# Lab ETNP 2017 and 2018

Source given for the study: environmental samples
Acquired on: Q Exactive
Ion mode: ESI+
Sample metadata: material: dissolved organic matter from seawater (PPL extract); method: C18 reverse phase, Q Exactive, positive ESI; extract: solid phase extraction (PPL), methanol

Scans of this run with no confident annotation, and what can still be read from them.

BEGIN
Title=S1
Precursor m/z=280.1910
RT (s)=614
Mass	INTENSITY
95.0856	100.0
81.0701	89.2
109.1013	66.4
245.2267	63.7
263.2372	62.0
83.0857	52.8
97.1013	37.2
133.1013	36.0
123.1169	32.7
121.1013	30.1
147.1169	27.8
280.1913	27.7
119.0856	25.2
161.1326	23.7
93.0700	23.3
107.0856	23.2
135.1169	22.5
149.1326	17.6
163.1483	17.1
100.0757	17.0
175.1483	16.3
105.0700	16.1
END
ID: Ion formula probably C16H26NO3+.
Peak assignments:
- 81.0701: C6H9+ (loss of C10H17NO3)
- 83.0857: C6H11+ (loss of C10H15NO3)
- 93.0700: C7H9+ (loss of C9H17NO3)
- 95.0856: C7H11+ (loss of C9H15NO3)
- 97.1013: C7H13+ (loss of C9H13NO3)
- 100.0757: C5H10NO+ (loss of C11H16O2)
- 105.0700: C8H9+ (loss of C8H17NO3)
- 107.0856: C8H11+ (loss of C8H15NO3)
- 109.1013: C8H13+ (loss of C8H13NO3)
- 119.0856: C9H11+ (loss of C7H15NO3)
- 121.1013: C9H13+ (loss of C7H13NO3)
- 123.1169: C9H15+ (loss of C7H11NO3)
- 133.1013: C10H13+ (loss of C6H13NO3)
- 135.1169: C10H15+ (loss of C6H11NO3)
- 147.1169: C11H15+ (loss of C5H11NO3)
- 149.1326: C11H17+ (loss of C5H9NO3)
- 161.1326: C12H17+ (loss of C4H9NO3)
- 163.1483: C12H19+ (loss of C4H7NO3)
- 175.1483: C13H19+ (loss of C3H7NO3)
- 280.1913: C16H26NO3+ precursor

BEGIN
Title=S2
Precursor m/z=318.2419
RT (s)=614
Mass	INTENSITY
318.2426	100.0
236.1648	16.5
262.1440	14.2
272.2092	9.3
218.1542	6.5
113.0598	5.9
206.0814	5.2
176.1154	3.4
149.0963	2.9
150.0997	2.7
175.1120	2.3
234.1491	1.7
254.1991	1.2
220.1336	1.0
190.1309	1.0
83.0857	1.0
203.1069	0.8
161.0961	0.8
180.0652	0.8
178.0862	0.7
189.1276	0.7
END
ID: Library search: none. No confident formula. Fragments with one fitting formula: 149.0963 C10H13O+, 113.0598 C6H9O2+, 83.0857 C6H11+.

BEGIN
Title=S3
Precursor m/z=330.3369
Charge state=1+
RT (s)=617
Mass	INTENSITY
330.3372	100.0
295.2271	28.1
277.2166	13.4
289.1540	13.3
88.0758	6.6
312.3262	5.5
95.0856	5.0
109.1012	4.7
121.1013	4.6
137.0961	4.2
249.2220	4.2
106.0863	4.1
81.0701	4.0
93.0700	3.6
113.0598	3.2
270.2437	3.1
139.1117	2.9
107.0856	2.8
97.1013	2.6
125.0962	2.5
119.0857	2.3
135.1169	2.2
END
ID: Ion formula C20H44NO2+; adduct and structure open. A better scan would help confirm this.

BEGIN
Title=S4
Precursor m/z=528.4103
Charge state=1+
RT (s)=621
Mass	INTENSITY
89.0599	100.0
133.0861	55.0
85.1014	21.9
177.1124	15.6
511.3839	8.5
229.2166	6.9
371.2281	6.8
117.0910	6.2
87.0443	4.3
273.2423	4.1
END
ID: Tentatively CCCCCCCCCCOCCOCCOCCOCCOCCOCCOCCOCCO or a related isomer (C26H54O9, [M+NH4]+). Likely class: Organooxygen compounds.
Ranked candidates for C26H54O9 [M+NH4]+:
- CCCCCCCCCCOCCOCCOCCOCCOCCOCCOCCOCCO: 70%
- other: 30%
Peak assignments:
- 85.1014: C6H13+
- 87.0443: C4H7O2+
- 89.0599: C4H9O2+
- 117.0910: C6H13O2+
- 133.0861: C6H13O3+
- 177.1124: C8H17O4+
- 229.2166: C14H29O2+
- 273.2423: C16H33O3+
- 371.2281: C16H35O9+ (loss of C10H23N)
- 511.3839: C26H55O9+ (loss of NH3)

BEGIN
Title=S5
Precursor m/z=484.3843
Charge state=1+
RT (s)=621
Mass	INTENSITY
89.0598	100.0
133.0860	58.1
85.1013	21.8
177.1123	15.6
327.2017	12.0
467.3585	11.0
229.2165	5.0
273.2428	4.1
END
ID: Tentatively CCCCCCCCCCOCCOCCOCCOCCOCCOCCOCCO or a related isomer (C24H50O8, [M+NH4]+).
Ranked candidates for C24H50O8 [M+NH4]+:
- CCCCCCCCCCOCCOCCOCCOCCOCCOCCOCCO: 66%
- other: 34%
Peak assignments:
- 85.1013: C6H13+
- 89.0598: C4H9O2+
- 133.0860: C6H13O3+
- 177.1123: C8H17O4+
- 229.2165: C14H29O2+
- 327.2017: C14H31O8+ (loss of C10H23N)
- 467.3585: C24H51O8+ (loss of NH3)

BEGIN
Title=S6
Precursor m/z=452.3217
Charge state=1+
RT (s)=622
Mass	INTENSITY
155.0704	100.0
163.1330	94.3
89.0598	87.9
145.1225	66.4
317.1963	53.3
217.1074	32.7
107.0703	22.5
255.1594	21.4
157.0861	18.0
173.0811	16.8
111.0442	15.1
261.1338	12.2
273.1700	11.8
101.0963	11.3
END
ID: [M+NH4]+ of C22H42O8, probably Bis[2-(2-butoxyethoxy)ethyl] hexandioate, CCCCOCCOCCOC(=O)CCCCC(=O)OCCOCCOCCCC.
Ranked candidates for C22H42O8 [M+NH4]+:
- Bis[2-(2-butoxyethoxy)ethyl] hexandioate, CCCCOCCOCCOC(=O)CCCCC(=O)OCCOCCOCCCC: 71%
- bis[2-(2-butoxyethoxy)ethyl] 2-propylpropanedioate, CCCCOCCOCCOC(=O)C(CCC)C(=O)OCCOCCOCCCC: 3%
- other: 26%
Peak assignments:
- 89.0598: C4H9O2+
- 101.0963: C6H13O+
- 107.0703: C4H11O3+
- 111.0442: C6H7O2+
- 145.1225: C8H17O2+
- 155.0704: C8H11O3+
- 157.0861: C8H13O3+
- 163.1330: C8H19O3+
- 173.0811: C8H13O4+
- 217.1074: C10H17O5+

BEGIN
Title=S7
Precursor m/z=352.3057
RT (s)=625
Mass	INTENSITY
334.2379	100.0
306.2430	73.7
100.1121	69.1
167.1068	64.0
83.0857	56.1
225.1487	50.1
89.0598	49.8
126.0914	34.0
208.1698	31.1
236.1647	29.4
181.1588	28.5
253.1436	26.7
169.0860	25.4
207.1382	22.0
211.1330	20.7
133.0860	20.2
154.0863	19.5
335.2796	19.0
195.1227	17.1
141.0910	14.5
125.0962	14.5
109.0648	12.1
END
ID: Ion formula C18H42NO5+; adduct and structure open.
Peak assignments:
- 83.0857: C6H11+
- 109.0648: C7H9O+
- 125.0962: C8H13O+
- 141.0910: C8H13O2+
- 167.1068: C10H15O2+ (loss of C8H27NO3)
- 181.1588: C12H21O+ (loss of C6H21NO4)
- 195.1227: C8H19O5+ (loss of C10H23N)
- 335.2796: C18H39O5+ (loss of NH3)

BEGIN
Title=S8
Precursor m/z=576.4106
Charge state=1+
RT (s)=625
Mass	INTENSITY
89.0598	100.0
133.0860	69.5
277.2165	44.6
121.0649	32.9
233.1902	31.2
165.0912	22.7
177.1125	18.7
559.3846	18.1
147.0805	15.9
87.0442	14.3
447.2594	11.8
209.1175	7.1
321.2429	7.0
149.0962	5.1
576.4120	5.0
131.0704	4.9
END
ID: Tentatively Anapoe-X-114, CC(C)(C)CC(C)(C)c1ccc(OCCOCCOCCOCCOCCOCCOCCOCCO)cc1 (C30H54O9, [M+NH4]+).
Ranked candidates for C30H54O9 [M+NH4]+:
- Anapoe-X-114, CC(C)(C)CC(C)(C)c1ccc(OCCOCCOCCOCCOCCOCCOCCOCCO)cc1: 53%
- CCCCCCCCc1ccc(OCCOCCOCCOCCOCCOCCOCCOCCO)cc1: 11%
- other: 36%
Peak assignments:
- 87.0442: C4H7O2+
- 89.0598: C4H9O2+
- 121.0649: C8H9O+
- 131.0704: C6H11O3+
- 133.0860: C6H13O3+
- 147.0805: C10H11O+
- 149.0962: C10H13O+
- 165.0912: C10H13O2+
- 177.1125: C8H17O4+
- 209.1175: C12H17O3+
- 233.1902: C16H25O+
- 277.2165: C18H29O2+
- 447.2594: C22H39O9+ (loss of C8H19N)
- 559.3846: C30H55O9+ (loss of NH3)
- 576.4120: C30H58NO9+ precursor

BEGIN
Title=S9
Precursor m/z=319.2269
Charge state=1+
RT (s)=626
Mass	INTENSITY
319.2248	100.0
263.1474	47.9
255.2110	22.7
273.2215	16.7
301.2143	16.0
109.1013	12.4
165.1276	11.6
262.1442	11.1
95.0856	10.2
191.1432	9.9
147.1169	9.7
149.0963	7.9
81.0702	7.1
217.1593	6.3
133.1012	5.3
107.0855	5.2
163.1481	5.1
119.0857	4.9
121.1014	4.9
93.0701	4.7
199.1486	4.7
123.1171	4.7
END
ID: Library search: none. No confident formula. Precursor loses CH2O2 to 273.2215, CH2O2 + H2O to 255.2110. Fragments with one fitting formula: 165.1276 C11H17O+, 163.1481 C12H19+, 149.0963 C10H13O+, 147.1169 C11H15+, 133.1012 C10H13+, 123.1171 C9H15+, 121.1014 C9H13+, 119.0857 C9H11+, 109.1013 C8H13+, 107.0855 C8H11+, 95.0856 C7H11+, 93.0701 C7H9+, 81.0702 C6H9+.

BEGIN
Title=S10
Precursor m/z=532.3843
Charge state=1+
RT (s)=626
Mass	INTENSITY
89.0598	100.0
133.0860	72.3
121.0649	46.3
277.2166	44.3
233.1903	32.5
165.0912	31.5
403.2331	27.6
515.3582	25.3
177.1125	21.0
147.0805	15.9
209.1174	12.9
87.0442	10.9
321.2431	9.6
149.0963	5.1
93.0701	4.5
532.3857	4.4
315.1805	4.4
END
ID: [M+NH4]+ of C28H50O8, probably CC(C)(C)CC(C)(C)c1ccc(OCCOCCOCCOCCOCCOCCOCCO)cc1.
Ranked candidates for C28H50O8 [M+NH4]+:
- CC(C)(C)CC(C)(C)c1ccc(OCCOCCOCCOCCOCCOCCOCCO)cc1: 78%
- other: 22%
Peak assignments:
- 87.0442: C4H7O2+
- 93.0701: C7H9+
- 121.0649: C8H9O+
- 147.0805: C10H11O+
- 149.0963: C10H13O+
- 165.0912: C10H13O2+
- 209.1174: C12H17O3+
- 233.1903: C16H25O+
- 277.2166: C18H29O2+
- 315.1805: C16H27O6+
- 403.2331: C20H35O8+ (loss of C8H19N)
- 515.3582: C28H51O8+ (loss of NH3)
- 532.3857: C28H54NO8+ precursor

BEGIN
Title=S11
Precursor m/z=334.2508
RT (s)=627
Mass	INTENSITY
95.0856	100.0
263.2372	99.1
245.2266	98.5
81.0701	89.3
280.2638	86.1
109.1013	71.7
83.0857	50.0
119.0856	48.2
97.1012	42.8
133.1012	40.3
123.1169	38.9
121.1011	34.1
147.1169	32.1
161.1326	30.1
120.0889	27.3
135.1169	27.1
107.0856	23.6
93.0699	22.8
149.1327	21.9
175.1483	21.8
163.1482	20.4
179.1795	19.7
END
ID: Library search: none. No confident formula. Fragments with one fitting formula: 163.1482 C12H19+, 161.1326 C12H17+, 149.1327 C11H17+, 147.1169 C11H15+, 135.1169 C10H15+, 133.1012 C10H13+, 123.1169 C9H15+, 121.1011 C9H13+, 119.0856 C9H11+, 109.1013 C8H13+, 107.0856 C8H11+, 97.1012 C7H13+, 95.0856 C7H11+, 93.0699 C7H9+, 83.0857 C6H11+, 81.0701 C6H9+.

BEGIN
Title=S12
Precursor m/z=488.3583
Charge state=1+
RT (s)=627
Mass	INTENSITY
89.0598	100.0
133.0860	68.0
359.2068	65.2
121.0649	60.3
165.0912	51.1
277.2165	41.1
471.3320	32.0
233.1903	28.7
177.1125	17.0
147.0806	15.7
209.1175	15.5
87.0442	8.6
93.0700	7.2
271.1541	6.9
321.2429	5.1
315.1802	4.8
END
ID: [M+NH4]+ of C26H46O7, probably CC(C)(C)CC(C)(C)c1ccc(OCCOCCOCCOCCOCCOCCO)cc1.
Ranked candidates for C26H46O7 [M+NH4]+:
- CC(C)(C)CC(C)(C)c1ccc(OCCOCCOCCOCCOCCOCCO)cc1: 78%
- other: 22%
Peak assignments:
- 87.0442: C4H7O2+
- 93.0700: C7H9+
- 121.0649: C8H9O+
- 147.0806: C10H11O+
- 165.0912: C10H13O2+
- 209.1175: C12H17O3+
- 233.1903: C16H25O+
- 271.1541: C14H23O5+
- 315.1802: C16H27O6+ (loss of C10H23NO)
- 359.2068: C18H31O7+ (loss of C8H19N)
- 471.3320: C26H47O7+ (loss of NH3)

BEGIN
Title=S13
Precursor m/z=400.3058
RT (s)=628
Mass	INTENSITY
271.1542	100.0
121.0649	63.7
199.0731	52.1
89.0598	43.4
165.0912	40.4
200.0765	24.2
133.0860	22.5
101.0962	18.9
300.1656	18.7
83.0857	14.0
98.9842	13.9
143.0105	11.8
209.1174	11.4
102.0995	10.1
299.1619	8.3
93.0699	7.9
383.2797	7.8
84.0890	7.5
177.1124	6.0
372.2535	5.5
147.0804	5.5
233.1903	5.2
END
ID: Tentatively Triton X-45(n=4), CC(C)(C)CC(C)(C)c1ccc(OCCOCCOCCOCCO)cc1 or a related isomer (C22H38O5, [M+NH4]+).
Ranked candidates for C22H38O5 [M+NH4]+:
- Triton X-45(n=4), CC(C)(C)CC(C)(C)c1ccc(OCCOCCOCCOCCO)cc1: 35%
- other: 65%
Peak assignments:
- 83.0857: C6H11+
- 93.0699: C7H9+
- 101.0962: C6H13O+
- 121.0649: C8H9O+
- 147.0804: C10H11O+
- 165.0912: C10H13O2+
- 209.1174: C12H17O3+ (loss of C10H25NO2)
- 271.1542: C14H23O5+ (loss of C8H19N)
- 383.2797: C22H39O5+ (loss of NH3)

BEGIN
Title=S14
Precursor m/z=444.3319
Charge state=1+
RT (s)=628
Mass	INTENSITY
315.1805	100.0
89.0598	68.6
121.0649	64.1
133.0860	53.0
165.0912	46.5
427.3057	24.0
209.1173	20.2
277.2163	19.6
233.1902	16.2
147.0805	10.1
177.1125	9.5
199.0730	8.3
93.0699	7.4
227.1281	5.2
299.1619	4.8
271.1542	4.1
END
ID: [M+NH4]+ of C24H42O6, probably CC(C)(C)CC(C)(C)c1ccc(OCCOCCOCCOCCOCCO)cc1.
Ranked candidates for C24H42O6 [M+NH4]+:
- CC(C)(C)CC(C)(C)c1ccc(OCCOCCOCCOCCOCCO)cc1: 76%
- other: 24%
Peak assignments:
- 93.0699: C7H9+
- 121.0649: C8H9O+
- 147.0805: C10H11O+
- 165.0912: C10H13O2+
- 209.1173: C12H17O3+
- 227.1281: C12H19O4+
- 233.1902: C16H25O+
- 271.1542: C14H23O5+ (loss of C10H23NO)
- 315.1805: C16H27O6+ (loss of C8H19N)
- 427.3057: C24H43O6+ (loss of NH3)

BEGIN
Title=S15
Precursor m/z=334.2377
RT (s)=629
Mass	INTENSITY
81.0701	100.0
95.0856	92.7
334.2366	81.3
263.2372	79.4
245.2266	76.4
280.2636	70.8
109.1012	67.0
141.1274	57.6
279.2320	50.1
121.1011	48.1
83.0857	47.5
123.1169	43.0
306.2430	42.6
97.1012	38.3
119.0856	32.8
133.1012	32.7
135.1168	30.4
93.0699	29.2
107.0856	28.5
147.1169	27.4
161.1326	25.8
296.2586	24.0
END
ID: Ion formula probably C20H32NO3+.
Peak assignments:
- 81.0701: C6H9+
- 83.0857: C6H11+
- 93.0699: C7H9+
- 95.0856: C7H11+
- 97.1012: C7H13+
- 107.0856: C8H11+
- 109.1012: C8H13+
- 119.0856: C9H11+
- 121.1011: C9H13+
- 123.1169: C9H15+
- 133.1012: C10H13+
- 135.1168: C10H15+ (loss of C10H17NO3)
- 141.1274: C9H17O+ (loss of C11H15NO2)
- 147.1169: C11H15+ (loss of C9H17NO3)
- 161.1326: C12H17+ (loss of C8H15NO3)
- 245.2266: C18H29+ (loss of C2H3NO3)
- 263.2372: C18H31O+ (loss of C2HNO2)
- 279.2320: C18H31O2+ (loss of C2HNO)
- 306.2430: C19H32NO2+ (loss of CO)
- 334.2366: C20H32NO3+ precursor
